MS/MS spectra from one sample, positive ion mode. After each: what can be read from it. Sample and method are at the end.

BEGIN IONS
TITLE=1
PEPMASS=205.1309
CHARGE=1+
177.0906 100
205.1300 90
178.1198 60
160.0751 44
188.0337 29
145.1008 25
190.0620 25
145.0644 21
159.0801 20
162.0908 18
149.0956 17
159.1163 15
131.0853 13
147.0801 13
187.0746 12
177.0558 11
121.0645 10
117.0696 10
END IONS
Tentative composition C10H18N2NaO+. This scan alone may not settle the call. Retention 216 s.

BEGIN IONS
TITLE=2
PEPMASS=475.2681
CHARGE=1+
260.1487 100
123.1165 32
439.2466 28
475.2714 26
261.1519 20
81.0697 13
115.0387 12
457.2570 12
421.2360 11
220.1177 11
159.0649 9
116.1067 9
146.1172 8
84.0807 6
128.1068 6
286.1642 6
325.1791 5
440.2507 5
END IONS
The ion is C27H39O7+. This scan alone may not settle the call. Retention 222 s.

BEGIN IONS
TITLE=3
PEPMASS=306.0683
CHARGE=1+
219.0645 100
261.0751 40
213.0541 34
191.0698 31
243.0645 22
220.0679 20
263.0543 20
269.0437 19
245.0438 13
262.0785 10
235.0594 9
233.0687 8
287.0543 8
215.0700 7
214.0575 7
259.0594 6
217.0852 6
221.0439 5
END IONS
C15H13O7+; most likely C15H12O7 as [M+H]+. No structure assigned. What was isolated is the M+1 isotope of that ion. Retention 218 s.

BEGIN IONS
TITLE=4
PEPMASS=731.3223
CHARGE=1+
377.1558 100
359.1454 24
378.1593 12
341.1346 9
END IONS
Tentative composition C36H52NaO14+. Retention 222 s.
Annotated peaks: m/z 341.1346 C18H22NaO5+; m/z 359.1454 C18H24NaO6+; m/z 377.1558 C18H26NaO7+

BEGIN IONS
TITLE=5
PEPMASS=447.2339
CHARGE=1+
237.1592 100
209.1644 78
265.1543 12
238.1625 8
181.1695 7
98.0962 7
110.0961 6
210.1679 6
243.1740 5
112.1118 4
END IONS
Low-mass fragments fit 110.0961 C7H12N+, 98.0962 C6H12N+. Retention 215 s.

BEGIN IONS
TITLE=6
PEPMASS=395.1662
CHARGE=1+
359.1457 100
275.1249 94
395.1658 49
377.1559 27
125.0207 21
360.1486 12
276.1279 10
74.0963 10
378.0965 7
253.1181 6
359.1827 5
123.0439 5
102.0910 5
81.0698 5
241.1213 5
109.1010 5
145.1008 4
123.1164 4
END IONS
C18H28NaO8+; most likely C18H28O8 as [M+Na]+. No structure assigned. Retention 217 s.
Annotated peaks: m/z 81.0698 C6H9+; m/z 109.1010 C8H13+; m/z 123.0439 C7H7O2+; m/z 123.1164 C9H15+; m/z 125.0207 C4H6NaO3+; m/z 145.1008 C11H13+; m/z 241.1213 C16H17O2+; m/z 275.1249 C14H20NaO4+; m/z 377.1559 C18H26NaO7+; m/z 395.1658 C18H28NaO8+ (precursor)

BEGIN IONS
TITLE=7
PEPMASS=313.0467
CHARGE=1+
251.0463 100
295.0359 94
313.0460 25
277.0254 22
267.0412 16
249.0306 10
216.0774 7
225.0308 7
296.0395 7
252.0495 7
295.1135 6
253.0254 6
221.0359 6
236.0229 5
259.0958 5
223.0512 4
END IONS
C14H14ClO6+; most likely C14H13ClO6 as [M+H]+. No structure assigned. Retention 220 s.
Annotated peaks: m/z 221.0359 C12H10ClO2+; m/z 223.0512 C12H12ClO2+; m/z 225.0308 C11H10ClO3+; m/z 249.0306 C13H10ClO3+; m/z 251.0463 C13H12ClO3+; m/z 253.0254 C12H10ClO4+; m/z 267.0412 C13H12ClO4+; m/z 277.0254 C14H10ClO4+; m/z 295.0359 C14H12ClO5+; m/z 313.0460 C14H14ClO6+ (precursor)

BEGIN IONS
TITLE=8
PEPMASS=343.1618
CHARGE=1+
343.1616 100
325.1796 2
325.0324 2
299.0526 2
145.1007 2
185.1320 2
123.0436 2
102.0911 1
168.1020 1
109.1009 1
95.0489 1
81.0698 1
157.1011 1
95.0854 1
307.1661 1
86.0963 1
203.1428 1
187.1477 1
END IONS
Low-mass fragments fit 168.1020 C9H14NO2+, 157.1011 C12H13+, 145.1007 C11H13+, 123.0436 C7H7O2+, 109.1009 C8H13+, 102.0911 C5H12NO+, 95.0854 C7H11+, 95.0489 C6H7O+, 86.0963 C5H12N+, 81.0698 C6H9+. Retention 223 s.

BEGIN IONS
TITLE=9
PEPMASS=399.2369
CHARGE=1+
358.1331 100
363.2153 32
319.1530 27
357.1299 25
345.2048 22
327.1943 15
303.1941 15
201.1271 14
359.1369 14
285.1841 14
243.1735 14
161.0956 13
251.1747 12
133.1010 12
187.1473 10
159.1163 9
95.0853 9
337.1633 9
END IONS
C21H35O7+; most likely C21H34O7 as [M+H]+. No structure assigned. Retention 224 s.

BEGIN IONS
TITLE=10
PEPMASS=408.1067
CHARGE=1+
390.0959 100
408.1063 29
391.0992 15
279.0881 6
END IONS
Tentative composition C22H18NO7+. Retention 220 s.
Annotated peaks: m/z 390.0959 C22H16NO6+; m/z 408.1063 C22H18NO7+ (precursor)

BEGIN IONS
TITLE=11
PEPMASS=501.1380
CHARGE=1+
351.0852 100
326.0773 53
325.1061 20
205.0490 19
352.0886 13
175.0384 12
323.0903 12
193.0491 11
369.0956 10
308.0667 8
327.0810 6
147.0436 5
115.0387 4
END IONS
C25H25O11+; most likely C25H24O11 as [M+H]+. No structure assigned. Retention 223 s.
Annotated peaks: m/z 115.0387 C5H7O3+; m/z 147.0436 C9H7O2+; m/z 175.0384 C10H7O3+; m/z 193.0491 C10H9O4+; m/z 205.0490 C11H9O4+; m/z 323.0903 C19H15O5+; m/z 325.1061 C19H17O5+; m/z 326.0773 C18H14O6+•; m/z 351.0852 C20H15O6+; m/z 369.0956 C20H17O7+

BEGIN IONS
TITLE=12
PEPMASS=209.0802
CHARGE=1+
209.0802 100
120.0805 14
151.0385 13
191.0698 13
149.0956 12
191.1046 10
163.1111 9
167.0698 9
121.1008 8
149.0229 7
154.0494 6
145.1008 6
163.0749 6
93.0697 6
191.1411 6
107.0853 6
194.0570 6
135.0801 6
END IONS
Neutral losses: H2O to 191.0698, C2H2O to 167.0698, CH2O2 to 163.0749, C2H2O3 to 135.0801. Low-mass fragments fit 154.0494 C7H8NO3+, 149.0956 C10H13O+, 135.0801 C9H11O+, 107.0853 C8H11+, 93.0697 C7H9+. Retention 217 s.

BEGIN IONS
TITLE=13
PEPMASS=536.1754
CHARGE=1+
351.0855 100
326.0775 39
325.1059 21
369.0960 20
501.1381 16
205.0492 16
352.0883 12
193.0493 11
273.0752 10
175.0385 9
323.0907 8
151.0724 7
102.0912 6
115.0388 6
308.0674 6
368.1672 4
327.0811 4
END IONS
C25H30NO12+; most likely C25H26O12 as [M+NH4]+. No structure assigned. Retention 223 s.
Annotated peaks: m/z 115.0388 C5H7O3+; m/z 175.0385 C10H7O3+; m/z 193.0493 C10H9O4+; m/z 205.0492 C11H9O4+; m/z 273.0752 C15H13O5+; m/z 323.0907 C19H15O5+; m/z 325.1059 C19H17O5+; m/z 326.0775 C18H14O6+•; m/z 369.0960 C20H17O7+; m/z 501.1381 C25H25O11+

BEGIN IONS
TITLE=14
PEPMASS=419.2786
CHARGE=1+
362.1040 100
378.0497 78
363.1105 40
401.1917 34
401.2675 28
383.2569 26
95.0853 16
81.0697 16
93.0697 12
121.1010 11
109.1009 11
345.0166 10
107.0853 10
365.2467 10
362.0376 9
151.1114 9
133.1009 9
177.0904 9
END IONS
The ion is C25H39O5+. Retention 218 s.

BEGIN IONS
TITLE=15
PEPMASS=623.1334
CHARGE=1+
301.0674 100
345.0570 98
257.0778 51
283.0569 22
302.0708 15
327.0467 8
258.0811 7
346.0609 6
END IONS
Tentative composition C29H28NaO14+. Another ion of the same compound would help confirm this. Retention 214 s.
Annotated peaks: m/z 257.0778 C13H14NaO4+; m/z 283.0569 C14H12NaO5+; m/z 301.0674 C14H14NaO6+; m/z 327.0467 C15H12NaO7+; m/z 345.0570 C15H14NaO8+

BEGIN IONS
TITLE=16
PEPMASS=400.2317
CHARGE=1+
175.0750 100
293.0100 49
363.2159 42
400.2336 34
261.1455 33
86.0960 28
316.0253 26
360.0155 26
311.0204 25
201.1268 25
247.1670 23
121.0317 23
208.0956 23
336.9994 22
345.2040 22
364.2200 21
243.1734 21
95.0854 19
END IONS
Tentative composition C20H34NO7+. Retention 221 s.
Annotated peaks: m/z 95.0854 C7H11+; m/z 175.0750 C11H11O2+; m/z 201.1268 C14H17O+; m/z 208.0956 C11H14NO3+; m/z 243.1734 C17H23O+; m/z 400.2336 C20H34NO7+ (precursor)

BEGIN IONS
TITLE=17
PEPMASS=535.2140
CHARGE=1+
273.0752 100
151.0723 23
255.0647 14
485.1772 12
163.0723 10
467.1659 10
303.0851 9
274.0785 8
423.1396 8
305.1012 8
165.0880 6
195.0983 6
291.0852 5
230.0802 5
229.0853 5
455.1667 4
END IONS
No annotation. Retention 216 s.

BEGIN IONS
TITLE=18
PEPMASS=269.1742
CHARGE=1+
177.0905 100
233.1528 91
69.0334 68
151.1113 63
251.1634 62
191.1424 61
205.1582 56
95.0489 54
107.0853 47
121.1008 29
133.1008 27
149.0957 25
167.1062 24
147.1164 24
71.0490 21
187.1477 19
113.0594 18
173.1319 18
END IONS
C15H25O4+; most likely C15H24O4 as [M+H]+. No structure assigned. Retention 226 s.
Ranked candidates for C15H24O4 [M+H]+: CC1=CC(=O)CC(C)(C)C1(O)CCC(C)CC(=O)O: 18%; CC(=CC(=O)O)CCC1OC1(C)CCC1OC1(C)C: 3%; other: 79%
Annotated peaks: m/z 69.0334 C4H5O+; m/z 71.0490 C4H7O+; m/z 95.0489 C6H7O+; m/z 107.0853 C8H11+; m/z 113.0594 C6H9O2+; m/z 133.1008 C10H13+; m/z 147.1164 C11H15+; m/z 149.0957 C10H13O+; m/z 151.1113 C10H15O+; m/z 167.1062 C10H15O2+; m/z 173.1319 C13H17+; m/z 187.1477 C14H19+; m/z 191.1424 C13H19O+; m/z 205.1582 C14H21O+; m/z 233.1528 C15H21O2+; m/z 251.1634 C15H23O3+

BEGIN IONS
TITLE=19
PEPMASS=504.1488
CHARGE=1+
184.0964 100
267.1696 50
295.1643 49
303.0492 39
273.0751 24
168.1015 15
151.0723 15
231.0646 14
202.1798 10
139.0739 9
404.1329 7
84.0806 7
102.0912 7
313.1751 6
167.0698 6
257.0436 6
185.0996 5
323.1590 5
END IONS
Low-mass fragments fit 102.0912 C5H12NO+, 84.0806 C5H10N+. Retention 218 s.

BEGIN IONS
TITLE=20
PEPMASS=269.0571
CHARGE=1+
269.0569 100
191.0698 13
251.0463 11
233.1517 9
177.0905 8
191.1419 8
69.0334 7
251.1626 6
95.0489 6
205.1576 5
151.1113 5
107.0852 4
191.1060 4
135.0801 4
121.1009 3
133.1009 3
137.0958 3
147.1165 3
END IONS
C13H14ClO4+; most likely C13H13ClO4 as [M+H]+. No structure assigned. This scan alone may not settle the call. Retention 225 s.
Ranked candidates for C13H13ClO4 [M+H]+: Cc1cc(O)c2c(=O)cc(CC(C)O)oc2c1Cl: 17%; other: 83%
Annotated peaks: m/z 69.0334 C4H5O+; m/z 95.0489 C6H7O+; m/z 107.0852 C8H11+; m/z 133.1009 C10H13+; m/z 135.0801 C9H11O+; m/z 137.0958 C9H13O+; m/z 177.0905 C11H13O2+; m/z 191.0698 C11H11O3+; m/z 251.0463 C13H12ClO3+; m/z 269.0569 C13H14ClO4+ (precursor)

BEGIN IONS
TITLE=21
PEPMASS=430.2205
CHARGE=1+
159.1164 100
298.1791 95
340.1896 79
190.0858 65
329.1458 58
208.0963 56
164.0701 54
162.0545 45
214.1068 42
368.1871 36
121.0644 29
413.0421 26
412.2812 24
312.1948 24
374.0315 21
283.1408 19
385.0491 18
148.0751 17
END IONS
C24H32NO6+; most likely C24H31NO6 as [M+H]+. No structure assigned. Retention 226 s.
Annotated peaks: m/z 121.0644 C8H9O+; m/z 148.0751 C9H10NO+; m/z 159.1164 C12H15+; m/z 162.0545 C9H8NO2+; m/z 164.0701 C9H10NO2+; m/z 190.0858 C11H12NO2+; m/z 208.0963 C11H14NO3+; m/z 214.1068 C10H16NO4+; m/z 283.1408 C14H21NO5+•; m/z 298.1791 C19H24NO2+; m/z 312.1948 C20H26NO2+; m/z 340.1896 C21H26NO3+

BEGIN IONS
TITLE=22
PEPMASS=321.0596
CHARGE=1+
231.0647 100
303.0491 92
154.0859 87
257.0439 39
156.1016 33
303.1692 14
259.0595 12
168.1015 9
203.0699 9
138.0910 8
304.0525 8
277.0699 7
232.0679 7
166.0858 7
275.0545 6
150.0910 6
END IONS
Tentatively alternarian acid, COc1cc(O)c(C(=O)O)c(-c2c(C)cc(C(=O)O)oc2=O)c1 or a related isomer (C15H12O8, [M+H]+). Retention 222 s.
Annotated peaks: m/z 203.0699 C12H11O3+; m/z 231.0647 C13H11O4+; m/z 257.0439 C14H9O5+; m/z 259.0595 C14H11O5+; m/z 275.0545 C14H11O6+; m/z 277.0699 C14H13O6+; m/z 303.0491 C15H11O7+

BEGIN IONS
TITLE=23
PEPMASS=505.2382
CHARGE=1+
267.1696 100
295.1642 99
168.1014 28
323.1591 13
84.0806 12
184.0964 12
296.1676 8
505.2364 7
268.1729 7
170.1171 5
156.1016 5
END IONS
Tentative formulas, best first: C23H41N2O6S2+ 0.33. Low-mass fragments fit 170.1171 C9H16NO2+, 84.0806 C5H10N+. Retention 221 s.

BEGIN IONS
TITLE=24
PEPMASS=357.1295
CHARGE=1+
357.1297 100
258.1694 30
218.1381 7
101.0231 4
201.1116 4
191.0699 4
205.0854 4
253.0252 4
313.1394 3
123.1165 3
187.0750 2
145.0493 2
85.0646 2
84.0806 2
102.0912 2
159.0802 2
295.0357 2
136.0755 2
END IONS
Tentative composition C18H22NaO6+. Retention 225 s.

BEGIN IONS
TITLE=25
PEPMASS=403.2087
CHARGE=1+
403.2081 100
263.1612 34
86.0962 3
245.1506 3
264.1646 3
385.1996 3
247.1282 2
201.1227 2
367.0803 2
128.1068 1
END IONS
C21H32NaO6+; most likely C21H32O6 as [M+Na]+. No structure assigned. This scan alone may not settle the call. Retention 215 s.
Ranked candidates for C21H32O6 [M+Na]+: Tricycloalterfurene C, CC(=CC1CC2(C)OC3=C(CC2O1)C(=O)CCC3O)CCC(O)C(C)(C)O: 11%; Tricycloalterfurene D, CC(=CC1CC2(C)OC3=C(CC2O1)C(=O)C(O)CC3)CCC(O)C(C)(C)O: 11%; CC1CC(=O)C2=C(O1)OC1(C)CCC3(O)C(C)(C)C(O)CC(O)C3(C)C1C2: 5%; other: 73%
Annotated peaks: m/z 245.1506 C14H22NaO2+; m/z 263.1612 C14H24NaO3+; m/z 403.2081 C21H32NaO6+ (precursor)

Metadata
Organism or sample type: Alternaria
MS platform: Q Exactive
Sample: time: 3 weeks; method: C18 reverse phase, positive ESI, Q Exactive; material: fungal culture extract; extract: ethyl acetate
Project: Chemical and Genetic Fungal Diversity
Keywords: LCMS, ALTERNARIA
MassIVE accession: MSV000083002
